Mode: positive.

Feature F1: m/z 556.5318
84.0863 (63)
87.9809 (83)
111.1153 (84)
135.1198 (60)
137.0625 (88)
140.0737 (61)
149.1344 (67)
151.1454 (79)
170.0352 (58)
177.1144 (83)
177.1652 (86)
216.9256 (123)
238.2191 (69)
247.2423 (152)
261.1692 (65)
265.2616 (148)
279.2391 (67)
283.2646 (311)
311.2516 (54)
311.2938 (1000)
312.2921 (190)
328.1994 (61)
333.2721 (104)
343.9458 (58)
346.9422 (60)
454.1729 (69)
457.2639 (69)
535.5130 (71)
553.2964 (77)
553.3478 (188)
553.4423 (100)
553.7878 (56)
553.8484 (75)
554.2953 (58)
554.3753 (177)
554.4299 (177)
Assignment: Tentative composition C34H70NO4+. Likely class: Fatty Acyls. Confidence 0.67. Retention time: 9.3 min.
Chance of each structure for C34H66O4 [M+NH4]+: FAHFA 34:0, CCCCCCCCCCCCCCCC(=O)OC(CCCCCCCCC)CCCCCCCC(=O)O, p=0.15; Hexadecanoyl-7-hydroxyoctadecanoate ester, CCCCCCCCCCCCCCCC(=O)OC(CCCCCCCCCCC)CCCCCC(=O)O, p=0.05; Hexadecanoyl-5-hydroxyoctadecanoate ester, CCCCCCCCCCCCCCCC(=O)OC(CCCCCCCCCCCCC)CCCC(=O)O, p=0.03; something else, p=0.77

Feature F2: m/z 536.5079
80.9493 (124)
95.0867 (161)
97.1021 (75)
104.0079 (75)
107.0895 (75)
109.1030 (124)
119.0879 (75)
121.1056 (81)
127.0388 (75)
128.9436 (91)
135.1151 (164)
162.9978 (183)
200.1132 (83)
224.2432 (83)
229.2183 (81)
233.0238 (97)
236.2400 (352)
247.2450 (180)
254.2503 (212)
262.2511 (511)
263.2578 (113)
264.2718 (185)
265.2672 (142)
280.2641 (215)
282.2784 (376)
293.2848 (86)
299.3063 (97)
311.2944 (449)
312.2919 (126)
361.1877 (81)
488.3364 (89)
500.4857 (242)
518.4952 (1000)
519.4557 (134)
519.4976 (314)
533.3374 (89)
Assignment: Neutral losses: 2 H2O to 500.4857. Tentative composition C34H66NO3+. A better scan would help confirm this. Retention time: 9.2 min.

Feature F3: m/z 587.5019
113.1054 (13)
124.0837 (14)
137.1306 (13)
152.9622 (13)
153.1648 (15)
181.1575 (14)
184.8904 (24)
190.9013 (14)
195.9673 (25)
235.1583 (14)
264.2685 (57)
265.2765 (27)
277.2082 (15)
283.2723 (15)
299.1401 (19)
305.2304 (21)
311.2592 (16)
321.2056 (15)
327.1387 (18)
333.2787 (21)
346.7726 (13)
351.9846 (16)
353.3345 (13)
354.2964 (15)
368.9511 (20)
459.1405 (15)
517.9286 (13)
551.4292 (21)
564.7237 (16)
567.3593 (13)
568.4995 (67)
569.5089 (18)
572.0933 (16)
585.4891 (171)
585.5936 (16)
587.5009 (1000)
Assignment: Tentative composition C36H68NaO4+. A better scan would help confirm this. Retention time: 9.3 min.

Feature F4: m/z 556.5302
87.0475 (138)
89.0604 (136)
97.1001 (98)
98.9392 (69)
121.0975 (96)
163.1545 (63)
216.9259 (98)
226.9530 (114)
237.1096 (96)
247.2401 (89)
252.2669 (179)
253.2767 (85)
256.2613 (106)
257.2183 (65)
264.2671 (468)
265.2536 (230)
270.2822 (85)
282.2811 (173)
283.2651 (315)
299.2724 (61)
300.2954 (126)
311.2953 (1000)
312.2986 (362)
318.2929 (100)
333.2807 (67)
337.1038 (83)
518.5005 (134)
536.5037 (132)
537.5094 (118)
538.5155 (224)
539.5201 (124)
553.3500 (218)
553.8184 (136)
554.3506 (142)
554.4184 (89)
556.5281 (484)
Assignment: Main product ions: 311.2953 C20H39O2+, 283.2651 C18H35O2+, 282.2811 C18H36NO+, 265.2536 C18H33O+. Tentative composition C34H70NO4+. Retention time: 9.4 min.

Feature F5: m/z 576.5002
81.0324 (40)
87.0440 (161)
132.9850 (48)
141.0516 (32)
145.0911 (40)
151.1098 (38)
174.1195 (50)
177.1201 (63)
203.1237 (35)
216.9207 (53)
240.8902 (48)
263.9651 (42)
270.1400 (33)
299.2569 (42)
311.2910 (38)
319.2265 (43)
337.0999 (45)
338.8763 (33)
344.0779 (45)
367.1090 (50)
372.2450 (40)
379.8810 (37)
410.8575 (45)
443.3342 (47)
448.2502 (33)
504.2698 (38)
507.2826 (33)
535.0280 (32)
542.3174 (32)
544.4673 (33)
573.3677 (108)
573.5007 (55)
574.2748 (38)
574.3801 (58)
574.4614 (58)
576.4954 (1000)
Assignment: The ion is C34H67NNaO4+. Another ion of the same compound would help confirm this. Retention time: 9.4 min.

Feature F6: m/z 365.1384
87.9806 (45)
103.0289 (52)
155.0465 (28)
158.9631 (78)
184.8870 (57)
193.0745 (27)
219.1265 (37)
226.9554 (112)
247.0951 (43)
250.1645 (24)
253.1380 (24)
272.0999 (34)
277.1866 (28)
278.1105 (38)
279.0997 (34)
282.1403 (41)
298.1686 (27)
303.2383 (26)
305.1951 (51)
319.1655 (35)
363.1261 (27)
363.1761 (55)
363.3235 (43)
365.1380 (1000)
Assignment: Tentative composition C20H22NaO5+. A better scan would help confirm this. Retention time: 9.4 min.

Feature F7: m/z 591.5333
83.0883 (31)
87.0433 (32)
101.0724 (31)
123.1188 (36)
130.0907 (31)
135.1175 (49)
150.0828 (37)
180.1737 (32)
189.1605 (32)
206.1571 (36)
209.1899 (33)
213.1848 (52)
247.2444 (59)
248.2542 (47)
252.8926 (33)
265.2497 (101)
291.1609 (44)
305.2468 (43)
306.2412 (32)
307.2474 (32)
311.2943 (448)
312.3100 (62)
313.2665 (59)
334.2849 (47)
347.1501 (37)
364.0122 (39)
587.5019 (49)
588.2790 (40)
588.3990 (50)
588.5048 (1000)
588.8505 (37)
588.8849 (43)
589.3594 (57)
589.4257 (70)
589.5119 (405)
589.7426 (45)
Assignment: Tentative composition C38H71O4+. A better scan would help confirm this. Much of the strong signal is not assigned to this ion. Retention time: 9.4 min.

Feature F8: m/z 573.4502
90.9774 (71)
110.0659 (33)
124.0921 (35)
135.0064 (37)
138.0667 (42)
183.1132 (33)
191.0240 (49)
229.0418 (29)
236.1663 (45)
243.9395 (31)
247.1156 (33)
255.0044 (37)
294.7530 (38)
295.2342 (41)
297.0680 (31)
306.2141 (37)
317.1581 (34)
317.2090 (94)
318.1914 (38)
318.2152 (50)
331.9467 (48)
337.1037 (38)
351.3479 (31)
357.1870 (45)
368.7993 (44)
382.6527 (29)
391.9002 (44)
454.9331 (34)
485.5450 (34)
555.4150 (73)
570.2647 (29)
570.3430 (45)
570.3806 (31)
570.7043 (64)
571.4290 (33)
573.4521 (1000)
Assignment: Tentative composition C36H61O5+. A better scan would help confirm this. Retention time: 9.3 min.

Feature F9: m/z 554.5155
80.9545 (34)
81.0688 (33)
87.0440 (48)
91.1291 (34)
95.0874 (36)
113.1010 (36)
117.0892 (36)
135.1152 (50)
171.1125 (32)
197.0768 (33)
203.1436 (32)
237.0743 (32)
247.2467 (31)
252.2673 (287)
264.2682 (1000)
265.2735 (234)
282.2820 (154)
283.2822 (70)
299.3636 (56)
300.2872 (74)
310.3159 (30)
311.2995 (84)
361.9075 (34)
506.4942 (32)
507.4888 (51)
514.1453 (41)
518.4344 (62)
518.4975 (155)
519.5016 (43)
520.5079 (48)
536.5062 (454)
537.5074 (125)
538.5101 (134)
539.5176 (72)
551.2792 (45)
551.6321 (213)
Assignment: Neutral losses: H2O to 536.5062, 2 H2O to 518.4975. C34H68NO4+; most likely C34H67NO4 as [M+H]+. No structure assigned. A better scan would help confirm this. Confidence 0.80. Retention time: 9.4 min.

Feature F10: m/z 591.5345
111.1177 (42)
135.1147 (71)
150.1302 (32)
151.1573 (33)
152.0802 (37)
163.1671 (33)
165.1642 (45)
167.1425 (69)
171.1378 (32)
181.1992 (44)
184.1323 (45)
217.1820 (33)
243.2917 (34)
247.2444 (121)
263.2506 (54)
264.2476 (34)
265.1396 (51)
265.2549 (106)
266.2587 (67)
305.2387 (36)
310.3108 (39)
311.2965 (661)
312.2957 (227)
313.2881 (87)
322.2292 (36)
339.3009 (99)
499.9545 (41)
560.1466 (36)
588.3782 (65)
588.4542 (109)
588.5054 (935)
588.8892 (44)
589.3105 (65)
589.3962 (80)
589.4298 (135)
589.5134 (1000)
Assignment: Tentative composition C38H71O4+. A better scan would help confirm this. Retention time: 9.4 min.

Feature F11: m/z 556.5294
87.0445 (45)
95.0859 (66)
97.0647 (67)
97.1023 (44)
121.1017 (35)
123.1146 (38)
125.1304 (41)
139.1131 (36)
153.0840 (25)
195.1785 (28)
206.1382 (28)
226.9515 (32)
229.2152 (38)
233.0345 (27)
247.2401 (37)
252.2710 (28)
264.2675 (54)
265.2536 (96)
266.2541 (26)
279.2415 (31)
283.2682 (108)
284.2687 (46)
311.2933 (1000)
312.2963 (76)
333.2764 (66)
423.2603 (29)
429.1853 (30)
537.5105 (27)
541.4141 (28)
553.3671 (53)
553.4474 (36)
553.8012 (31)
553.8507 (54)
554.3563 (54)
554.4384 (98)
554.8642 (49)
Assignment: Main product ions: 311.2933 C20H39O2+, 265.2536 C18H33O+. Tentative composition C34H70NO4+. Confidence 0.64. Retention time: 9.3 min.
Chance of each structure for C34H66O4 [M+NH4]+: ditetradecan-7-yl hexanedioate, CCCCCCCC(CCCCCC)OC(=O)CCCCC(=O)OC(CCCCCC)CCCCCCC, p=0.08; 10-O-tridecan-7-yl 1-O-undecan-6-yl decanedioate, CCCCCCC(CCCCCC)OC(=O)CCCCCCCCC(=O)OC(CCCCC)CCCCC, p=0.04; something else, p=0.88

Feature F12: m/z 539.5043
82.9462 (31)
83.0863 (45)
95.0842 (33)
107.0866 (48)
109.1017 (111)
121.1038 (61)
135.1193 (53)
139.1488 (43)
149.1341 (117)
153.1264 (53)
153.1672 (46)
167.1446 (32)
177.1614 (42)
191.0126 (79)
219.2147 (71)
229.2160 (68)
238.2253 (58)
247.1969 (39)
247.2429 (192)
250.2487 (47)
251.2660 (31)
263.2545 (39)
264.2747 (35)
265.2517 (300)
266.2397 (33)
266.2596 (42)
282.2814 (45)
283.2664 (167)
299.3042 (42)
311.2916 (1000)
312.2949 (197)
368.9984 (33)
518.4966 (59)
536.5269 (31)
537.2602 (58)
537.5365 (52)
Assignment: The ion is C34H67O4+. A better scan would help confirm this. Retention time: 9.3 min.

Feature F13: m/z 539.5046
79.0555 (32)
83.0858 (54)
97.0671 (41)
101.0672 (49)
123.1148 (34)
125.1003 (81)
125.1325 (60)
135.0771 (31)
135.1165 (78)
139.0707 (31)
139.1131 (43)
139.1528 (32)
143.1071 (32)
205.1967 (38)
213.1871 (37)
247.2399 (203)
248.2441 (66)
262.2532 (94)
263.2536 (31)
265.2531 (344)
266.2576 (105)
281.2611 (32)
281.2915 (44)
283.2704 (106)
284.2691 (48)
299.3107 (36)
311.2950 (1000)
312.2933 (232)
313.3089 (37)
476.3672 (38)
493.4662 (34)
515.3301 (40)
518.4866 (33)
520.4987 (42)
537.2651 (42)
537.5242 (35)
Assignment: The ion is C34H67O4+. A better scan would help confirm this. Confidence 0.96. Retention time: 9.3 min.

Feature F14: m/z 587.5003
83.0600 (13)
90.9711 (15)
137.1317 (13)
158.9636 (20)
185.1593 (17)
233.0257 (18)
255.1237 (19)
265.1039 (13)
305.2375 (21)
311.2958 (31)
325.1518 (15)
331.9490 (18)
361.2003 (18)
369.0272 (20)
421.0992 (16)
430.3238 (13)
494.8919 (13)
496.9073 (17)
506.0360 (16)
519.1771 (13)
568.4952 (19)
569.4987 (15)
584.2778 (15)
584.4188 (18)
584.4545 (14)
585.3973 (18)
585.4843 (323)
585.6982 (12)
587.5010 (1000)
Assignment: Tentative composition C36H68NaO4+. A better scan would help confirm this. Retention time: 9.3 min.

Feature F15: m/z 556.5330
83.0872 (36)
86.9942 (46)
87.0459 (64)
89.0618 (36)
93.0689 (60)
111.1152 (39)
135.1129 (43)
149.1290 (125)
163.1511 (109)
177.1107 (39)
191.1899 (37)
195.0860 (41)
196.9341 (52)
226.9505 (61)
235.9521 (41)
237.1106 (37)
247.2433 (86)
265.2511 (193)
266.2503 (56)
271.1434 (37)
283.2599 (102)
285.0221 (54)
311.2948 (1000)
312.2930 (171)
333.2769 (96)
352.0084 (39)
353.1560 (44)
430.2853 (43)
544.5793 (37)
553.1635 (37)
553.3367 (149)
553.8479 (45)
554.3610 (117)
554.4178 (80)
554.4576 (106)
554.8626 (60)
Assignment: The ion is C34H70NO4+. A better scan would help confirm this. Retention time: 9.3 min.

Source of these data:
Species: Homo sapiens
Mass spectrometer: impact
Method: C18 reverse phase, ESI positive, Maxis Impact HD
Time: day 12
Material: feces
Extract: ethanol-water (9:1)
Clinical group: healthy
Dataset: Malawi Legume Study
Tags: Stool, metabolomics
